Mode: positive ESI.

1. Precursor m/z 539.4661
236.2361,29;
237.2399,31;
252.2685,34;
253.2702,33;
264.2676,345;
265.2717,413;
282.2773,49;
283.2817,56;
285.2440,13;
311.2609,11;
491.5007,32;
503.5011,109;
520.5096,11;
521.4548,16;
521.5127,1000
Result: Tentative composition C33H63O5+. Some main peaks are unassigned, so the spectrum may be mixed. RT = 413 s

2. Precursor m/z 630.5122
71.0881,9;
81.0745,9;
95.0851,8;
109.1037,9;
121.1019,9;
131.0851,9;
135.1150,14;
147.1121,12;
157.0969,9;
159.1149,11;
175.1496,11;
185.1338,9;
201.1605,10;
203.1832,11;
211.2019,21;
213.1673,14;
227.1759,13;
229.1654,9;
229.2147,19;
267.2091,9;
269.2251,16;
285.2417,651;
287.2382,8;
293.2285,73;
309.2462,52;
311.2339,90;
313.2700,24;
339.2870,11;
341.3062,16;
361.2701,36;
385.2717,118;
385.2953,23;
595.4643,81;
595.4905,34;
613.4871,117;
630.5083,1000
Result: C39H68NO5+; most likely C39H64O5 as [M+NH4]+. No structure assigned. This scan alone may not settle the call. Confidence 0.71. RT = 414 s.
Assigned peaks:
- 285.2417 C17H33O3+
- 385.2717 C25H37O3+
- 630.5083 precursor

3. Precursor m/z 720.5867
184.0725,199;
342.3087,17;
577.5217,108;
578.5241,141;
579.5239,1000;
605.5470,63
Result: Tentative composition C40H83NO7P+. This scan alone may not settle the call. Confidence 0.85. RT = 416 s.
Assigned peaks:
- 184.0725 C5H15NO4P+
- 577.5217 C37H69O4+
- 578.5241 C33H73NO4P+
- 605.5470 C39H73O4+

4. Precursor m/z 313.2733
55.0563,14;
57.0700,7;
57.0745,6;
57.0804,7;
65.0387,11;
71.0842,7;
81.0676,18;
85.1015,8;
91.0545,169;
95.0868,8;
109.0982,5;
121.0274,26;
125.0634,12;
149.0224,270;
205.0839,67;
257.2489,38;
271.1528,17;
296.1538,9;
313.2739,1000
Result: The ion is C19H37O3+. RT = 421 s

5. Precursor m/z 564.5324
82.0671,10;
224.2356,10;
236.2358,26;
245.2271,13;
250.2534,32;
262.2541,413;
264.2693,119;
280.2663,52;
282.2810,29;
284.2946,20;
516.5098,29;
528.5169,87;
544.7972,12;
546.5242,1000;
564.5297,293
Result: Tentatively the lipid Cer 36:2;O2 (C36H69NO3, [M+H]+). Confidence 0.58. RT = 423 s.
Assigned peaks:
- 262.2541 C18H32N+
- 264.2693 C18H34N+
- 546.5242 C36H68NO2+ (loss of H2O)
- 564.5297 precursor

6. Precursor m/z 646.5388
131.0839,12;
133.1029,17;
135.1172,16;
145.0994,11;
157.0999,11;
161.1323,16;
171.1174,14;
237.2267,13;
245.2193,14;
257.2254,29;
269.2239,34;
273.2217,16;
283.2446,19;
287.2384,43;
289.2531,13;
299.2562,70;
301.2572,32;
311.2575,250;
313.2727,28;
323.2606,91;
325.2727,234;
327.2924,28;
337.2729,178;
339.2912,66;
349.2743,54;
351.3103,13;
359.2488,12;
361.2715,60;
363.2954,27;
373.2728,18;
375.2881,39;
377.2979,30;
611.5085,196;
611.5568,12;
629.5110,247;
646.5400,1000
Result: Tentative composition C40H72NO5+. Likely class: Glycerolipids. Confidence 0.82. RT = 444 s.
Assigned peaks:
- 135.1172 C10H15+
- 161.1323 C12H17+
- 171.1174 C13H15+
- 257.2254 C19H29+
- 273.2217 C19H29O+
- 287.2384 C20H31O+
- 289.2531 C20H33O+
- 299.2562 C18H35O3+
- 311.2575 C19H35O3+
- 313.2727 C19H37O3+
- 323.2606 C23H33N+•
- 325.2727 C20H37O3+
- 327.2924 C23H37N+•
- 337.2729 C21H37O3+
- 349.2743 C22H37O3+
- 361.2715 C23H37O3+
- 373.2728 C24H37O3+
- 375.2881 C24H39O3+
- 629.5110 C40H69O5+ (loss of NH3)
- 646.5400 precursor

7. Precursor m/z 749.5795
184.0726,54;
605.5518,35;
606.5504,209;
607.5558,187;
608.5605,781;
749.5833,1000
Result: Ranked ion formulas (unconfirmed): C40H82N2O8P+ (score 0.32, explains 100%). Neutral losses: C2H8NO4P to 608.5605. RT = 445 s

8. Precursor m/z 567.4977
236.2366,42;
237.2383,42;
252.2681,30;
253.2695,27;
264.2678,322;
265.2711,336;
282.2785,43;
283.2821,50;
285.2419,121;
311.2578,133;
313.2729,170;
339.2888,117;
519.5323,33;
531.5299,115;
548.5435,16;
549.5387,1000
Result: The ion is C35H67O5+. Some main peaks are unassigned, so the spectrum may be mixed. RT = 446 s

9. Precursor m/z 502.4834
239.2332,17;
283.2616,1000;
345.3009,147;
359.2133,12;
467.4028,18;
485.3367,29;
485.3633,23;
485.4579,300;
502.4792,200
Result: C30H64NO4+; most likely C30H60O4 as [M+NH4]+. No structure assigned. Some main peaks are unassigned, so the spectrum may be mixed. RT = 451 s

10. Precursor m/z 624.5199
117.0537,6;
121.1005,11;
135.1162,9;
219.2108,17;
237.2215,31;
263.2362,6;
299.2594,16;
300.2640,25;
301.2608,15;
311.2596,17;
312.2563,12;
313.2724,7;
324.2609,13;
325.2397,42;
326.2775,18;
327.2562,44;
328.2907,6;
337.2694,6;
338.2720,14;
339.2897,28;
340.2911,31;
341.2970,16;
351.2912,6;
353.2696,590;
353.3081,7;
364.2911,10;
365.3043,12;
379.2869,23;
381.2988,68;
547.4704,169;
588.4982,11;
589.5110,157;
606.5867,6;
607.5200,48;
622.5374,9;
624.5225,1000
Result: Tentative composition C37H70NO6+. RT = 452 s.
Assigned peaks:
- 237.2215 C16H29O+
- 339.2897 C21H39O3+
- 353.2696 C21H37O4+
- 381.2988 C23H41O4+
- 547.4704 C35H63O4+ (loss of C2H7NO2)
- 624.5225 precursor

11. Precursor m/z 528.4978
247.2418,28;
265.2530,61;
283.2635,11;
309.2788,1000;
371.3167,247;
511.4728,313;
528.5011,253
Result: C32H66NO4+; most likely C32H62O4 as [M+NH4]+. No structure assigned. Some main peaks are unassigned, so the spectrum may be mixed. RT = 454 s

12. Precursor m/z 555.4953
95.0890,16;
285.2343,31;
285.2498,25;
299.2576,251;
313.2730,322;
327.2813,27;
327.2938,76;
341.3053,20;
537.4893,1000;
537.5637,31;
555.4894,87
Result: Tentative composition C34H67O5+. RT = 454 s.
Assigned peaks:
- 299.2576 C18H35O3+
- 313.2730 C19H37O3+
- 537.4893 C34H65O4+ (loss of H2O)

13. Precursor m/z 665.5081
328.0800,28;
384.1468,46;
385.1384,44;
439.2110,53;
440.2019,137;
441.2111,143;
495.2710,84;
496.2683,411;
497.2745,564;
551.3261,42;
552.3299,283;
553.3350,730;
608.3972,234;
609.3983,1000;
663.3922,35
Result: Tentative composition C41H70NaO5+. Another ion of the same compound would help confirm this. RT = 459 s

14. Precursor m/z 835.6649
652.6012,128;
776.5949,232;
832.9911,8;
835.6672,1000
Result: Likely the lipid SM 42:2;O2 (C47H93N2O6P, [M+Na]+). Confidence 0.81. RT = 460 s.
Assigned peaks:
- 776.5949 C44H84NNaO6P+ (loss of C3H9N)
- 835.6672 precursor

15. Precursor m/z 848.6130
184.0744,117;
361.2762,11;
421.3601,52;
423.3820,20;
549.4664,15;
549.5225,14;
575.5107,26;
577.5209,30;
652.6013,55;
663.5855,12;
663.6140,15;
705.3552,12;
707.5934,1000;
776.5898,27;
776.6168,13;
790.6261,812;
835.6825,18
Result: Tentative composition C49H87NO8P+. RT = 461 s

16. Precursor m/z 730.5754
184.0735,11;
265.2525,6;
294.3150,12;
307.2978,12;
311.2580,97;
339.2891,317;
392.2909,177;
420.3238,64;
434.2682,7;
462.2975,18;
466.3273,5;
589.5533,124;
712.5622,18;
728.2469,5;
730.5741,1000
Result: Tentatively the lipid PE O-36:2 (C41H80NO7P, [M+H]+). Confidence 0.54. RT = 462 s.
Assigned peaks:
- 311.2580 C19H35O3+
- 339.2891 C21H39O3+
- 392.2909 C20H43NO4P+
- 420.3238 C22H47NO4P+
- 462.2975 C23H45NO6P+
- 589.5533 C39H73O3+
- 712.5622 C41H79NO6P+ (loss of H2O)
- 730.5741 precursor

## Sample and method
Species: Homo sapiens
Treatment: BSA-oleate
Genotype: TM6SF2 knockdown (shRNA)
Medium: delipidated serum DMEM
Dose: 200 µM oleate for 24 h
Strain: HuH-7_Lok
Material: HuH-7_Lok liver cell line cells
Data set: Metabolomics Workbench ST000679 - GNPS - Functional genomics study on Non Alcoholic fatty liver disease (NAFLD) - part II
Tags: Metabolomics Workbench, ST000679, MS analysis
